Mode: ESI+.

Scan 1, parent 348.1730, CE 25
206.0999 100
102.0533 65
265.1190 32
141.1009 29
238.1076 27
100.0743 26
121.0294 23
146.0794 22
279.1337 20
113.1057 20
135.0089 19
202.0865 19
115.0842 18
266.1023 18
By mass alone: 146.0794 C6H12NO3+, 113.1057 C6H13N2+, 102.0533 C4H8NO2+. Retention time: 7.1 min.

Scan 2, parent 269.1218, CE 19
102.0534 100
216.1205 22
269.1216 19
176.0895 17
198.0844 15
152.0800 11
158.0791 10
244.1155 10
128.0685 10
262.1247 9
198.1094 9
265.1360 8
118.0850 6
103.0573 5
Ranked ion formulas (unconfirmed): C11H17N4O4+ (score 0.23, explains 75%). By mass alone: 152.0800 C7H10N3O+, 118.0850 C5H12NO2+, 102.0534 C4H8NO2+. Retention time: 7.3 min.

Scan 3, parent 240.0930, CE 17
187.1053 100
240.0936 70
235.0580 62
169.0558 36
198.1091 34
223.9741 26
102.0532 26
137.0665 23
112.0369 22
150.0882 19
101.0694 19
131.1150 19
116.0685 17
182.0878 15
By mass alone: 102.0532 C4H8NO2+, 101.0694 C4H9N2O+. Retention time: 7.3 min.

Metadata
Source: Homo sapiens
MS platform: Agilent 6550 QTOF
Method: HILIC positive mode
Material: follicular fluid
Sample: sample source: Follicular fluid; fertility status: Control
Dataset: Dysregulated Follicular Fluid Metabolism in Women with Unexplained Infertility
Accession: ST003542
